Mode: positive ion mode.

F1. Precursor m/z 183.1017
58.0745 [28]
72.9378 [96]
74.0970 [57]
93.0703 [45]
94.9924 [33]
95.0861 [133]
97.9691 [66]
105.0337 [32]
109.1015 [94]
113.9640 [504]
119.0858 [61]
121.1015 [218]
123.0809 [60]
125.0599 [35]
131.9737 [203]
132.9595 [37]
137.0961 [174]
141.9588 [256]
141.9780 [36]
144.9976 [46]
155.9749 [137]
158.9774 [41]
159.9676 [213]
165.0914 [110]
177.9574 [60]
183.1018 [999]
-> Precursor loses H2O to 165.0914, CH2O2 to 137.0961, CH2O2 + H2O to 119.0858, C2H2O3 to 109.1015. The ion is C10H15O3+. A better scan would help confirm this. It comes off at 4.2 min.

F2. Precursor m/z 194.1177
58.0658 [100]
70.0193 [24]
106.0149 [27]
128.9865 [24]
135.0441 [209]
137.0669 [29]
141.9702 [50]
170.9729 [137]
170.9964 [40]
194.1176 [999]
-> Precursor loses C3H9N to 135.0441. The ion is C11H16NO2+. A better scan would help confirm this. It comes off at 4.2 min.

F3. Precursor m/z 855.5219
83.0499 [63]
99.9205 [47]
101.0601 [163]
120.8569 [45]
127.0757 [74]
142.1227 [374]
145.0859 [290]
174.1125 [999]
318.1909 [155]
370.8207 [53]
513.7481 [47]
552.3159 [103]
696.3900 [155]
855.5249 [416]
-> Tentatively C=COC1C(O)CC(=O)OC(C)CC=CC=CC(OC2CCC(N(C)C)C(C)O2)C(C)CC(CC=O)C1OC1OC(C)C(OC2CC(C)(O)C(O)C(C)O2)C(N(C)C)C1O or a related isomer (C44H74N2O14, [M+H]+). Confidence 0.52. It comes off at 4.2 min.
Ranked candidates for C44H74N2O14 [M+H]+: 35% C=COC1C(O)CC(=O)OC(C)CC=CC=CC(OC2CCC(N(C)C)C(C)O2)C(C)CC(CC=O)C1OC1OC(C)C(OC2CC(C)(O)C(O)C(C)O2)C(N(C)C)C1O | 29% 17-Methylenespiramycin, C=C(C=O)C1CC(C)C(OC2CCC(N(C)C)C(C)O2)C=CC=CCC(C)OC(=O)CC(O)C(OC)C1OC1OC(C)C(OC2CC(C)(O)C(O)C(C)O2)C(N(C)C)C1O | 3% CC(=O)OC1CC(=O)OC(C)CC=CC=CC(OC2CCC(N(C)C)C(C)O2)C(C)CC(CC=O)C(OC2OC(C)C(OC3CC(C)(O)C(O)C(C)O3)C(N(C)C)C2O)C1 | 33% not listed

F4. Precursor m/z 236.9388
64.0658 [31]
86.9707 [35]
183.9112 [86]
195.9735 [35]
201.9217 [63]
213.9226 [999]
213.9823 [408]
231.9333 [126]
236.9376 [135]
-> Reads as inorganic or metal-containing ion. Confidence 0.80. It comes off at 4.3 min.

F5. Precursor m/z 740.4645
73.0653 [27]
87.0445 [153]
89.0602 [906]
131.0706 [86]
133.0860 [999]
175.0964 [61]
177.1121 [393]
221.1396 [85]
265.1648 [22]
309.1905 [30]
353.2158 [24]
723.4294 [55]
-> Main product ions: 177.1121 C8H17O4+, 133.0860 C6H13O3+, 89.0602 C4H9O2+. [M+NH4]+ of C32H66O17, probably HO-PEG16-OH, OCCOCCOCCOCCOCCOCCOCCOCCOCCOCCOCCOCCOCCOCCOCCOCCO. Likely class: Organooxygen compounds. Confidence 0.82. It comes off at 4.3 min.
Ranked candidates for C32H66O17 [M+NH4]+: 82% HO-PEG16-OH, OCCOCCOCCOCCOCCOCCOCCOCCOCCOCCOCCOCCOCCOCCOCCOCCO | 18% not listed

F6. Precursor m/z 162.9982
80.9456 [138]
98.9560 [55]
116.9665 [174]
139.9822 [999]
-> Reads as inorganic or metal-containing ion. Confidence 0.80. It comes off at 4.3 min.

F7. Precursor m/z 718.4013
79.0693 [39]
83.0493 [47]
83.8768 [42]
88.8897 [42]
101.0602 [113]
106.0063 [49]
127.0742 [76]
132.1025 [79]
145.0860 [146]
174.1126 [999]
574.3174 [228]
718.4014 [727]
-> Tentatively COC1C(O)CC(=O)OC(C)C(O)C=CC=CC(O)C(C)CC(CC=O)C1OC1OC(C)C(OC2CC(C)(O)C(O)C(C)O2)C(N(C)C)C1O or a related isomer (C35H59NO14, [M+H]+). Likely class: Organooxygen compounds. Confidence 0.52. It comes off at 4.3 min.
Ranked candidates for C35H59NO14 [M+H]+: 35% COC1C(O)CC(=O)OC(C)C(O)C=CC=CC(O)C(C)CC(CC=O)C1OC1OC(C)C(OC2CC(C)(O)C(O)C(C)O2)C(N(C)C)C1O | 65% not listed

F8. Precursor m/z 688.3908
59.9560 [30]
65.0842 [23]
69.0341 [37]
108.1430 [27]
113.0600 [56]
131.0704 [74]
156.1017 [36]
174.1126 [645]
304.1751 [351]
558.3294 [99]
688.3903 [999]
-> Peaks explained: 558.3294 C28H48NO10+, 304.1751 C14H26NO6+, 174.1126 C8H16NO3+, 131.0704 C6H11O3+. Best ion formula, uncertain: C34H58NO13+. Confidence 0.89. It comes off at 4.4 min.

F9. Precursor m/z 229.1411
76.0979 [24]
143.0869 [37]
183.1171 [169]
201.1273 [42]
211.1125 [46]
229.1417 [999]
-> The ion is C10H22NaO4+. Another ion of the same compound would help confirm this. It comes off at 4.4 min.

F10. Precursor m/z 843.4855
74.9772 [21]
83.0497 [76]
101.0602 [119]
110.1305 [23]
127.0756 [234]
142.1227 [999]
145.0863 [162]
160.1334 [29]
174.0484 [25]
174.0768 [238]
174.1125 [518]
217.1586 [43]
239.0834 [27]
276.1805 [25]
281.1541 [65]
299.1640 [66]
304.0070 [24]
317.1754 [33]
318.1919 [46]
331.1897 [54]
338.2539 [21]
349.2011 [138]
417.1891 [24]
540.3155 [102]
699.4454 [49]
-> Main product ions: 349.2011 C20H29O5+, 174.1125 C8H16NO3+, 174.0768 C7H12NO4+, 145.0863 C7H13O3+, 142.1227 C8H16NO+, 127.0756 C7H11O2+. Best ion formula, uncertain: C42H71N2O15+. Confidence 0.90. It comes off at 4.4 min.

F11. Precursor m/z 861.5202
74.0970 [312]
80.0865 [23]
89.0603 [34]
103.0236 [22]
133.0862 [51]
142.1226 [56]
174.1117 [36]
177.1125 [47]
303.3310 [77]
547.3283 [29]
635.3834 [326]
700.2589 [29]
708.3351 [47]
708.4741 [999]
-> Small ions: 142.1226 C8H16NO+, 133.0862 C6H13O3+. It comes off at 4.4 min.

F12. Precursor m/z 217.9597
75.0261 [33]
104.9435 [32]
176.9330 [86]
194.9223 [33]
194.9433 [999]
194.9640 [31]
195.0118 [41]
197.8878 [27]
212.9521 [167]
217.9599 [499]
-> Reads as inorganic or metal-containing ion. Confidence 0.80. It comes off at 4.4 min.

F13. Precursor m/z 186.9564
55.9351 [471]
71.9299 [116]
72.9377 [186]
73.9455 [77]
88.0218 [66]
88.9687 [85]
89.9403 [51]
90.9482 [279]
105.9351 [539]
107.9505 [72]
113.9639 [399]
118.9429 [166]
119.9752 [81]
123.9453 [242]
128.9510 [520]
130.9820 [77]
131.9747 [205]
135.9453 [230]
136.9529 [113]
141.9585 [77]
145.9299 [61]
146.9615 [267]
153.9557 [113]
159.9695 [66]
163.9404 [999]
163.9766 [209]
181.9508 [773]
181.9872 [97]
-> Reads as inorganic or metal-containing ion. Confidence 0.80. It comes off at 4.4 min.

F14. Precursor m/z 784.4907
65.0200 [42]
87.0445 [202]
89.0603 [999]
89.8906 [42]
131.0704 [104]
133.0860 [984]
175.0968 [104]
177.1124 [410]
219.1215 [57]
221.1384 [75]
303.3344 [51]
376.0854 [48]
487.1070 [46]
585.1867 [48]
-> Assigned ions: 177.1124 C8H17O4+, 133.0860 C6H13O3+, 89.0603 C4H9O2+, 87.0445 C4H7O2+. [M+NH4]+ of C34H70O18, probably HO-PEG17-OH, OCCOCCOCCOCCOCCOCCOCCOCCOCCOCCOCCOCCOCCOCCOCCOCCOCCO. Confidence 0.87. It comes off at 4.4 min.
Ranked candidates for C34H70O18 [M+NH4]+: 87% HO-PEG17-OH, OCCOCCOCCOCCOCCOCCOCCOCCOCCOCCOCCOCCOCCOCCOCCOCCOCCO | 13% not listed

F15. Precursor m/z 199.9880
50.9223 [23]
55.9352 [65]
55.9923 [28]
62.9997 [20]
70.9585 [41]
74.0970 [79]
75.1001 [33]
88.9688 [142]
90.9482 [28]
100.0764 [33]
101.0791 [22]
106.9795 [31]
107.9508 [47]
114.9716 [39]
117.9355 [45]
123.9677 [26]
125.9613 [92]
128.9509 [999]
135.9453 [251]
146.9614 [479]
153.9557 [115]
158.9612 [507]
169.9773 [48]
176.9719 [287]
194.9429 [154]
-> Reads as inorganic or metal-containing ion. Confidence 0.80. It comes off at 4.5 min.

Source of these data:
Mass spectrometer: Q Exactive HF
Study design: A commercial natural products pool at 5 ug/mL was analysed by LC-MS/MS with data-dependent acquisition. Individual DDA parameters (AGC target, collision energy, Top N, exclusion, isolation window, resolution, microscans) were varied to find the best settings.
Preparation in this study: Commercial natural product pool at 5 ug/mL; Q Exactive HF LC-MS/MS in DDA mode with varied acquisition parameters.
Method: DDA, NCE 20
Material: commercial natural products pool
Dose: 5 ug/mL
Data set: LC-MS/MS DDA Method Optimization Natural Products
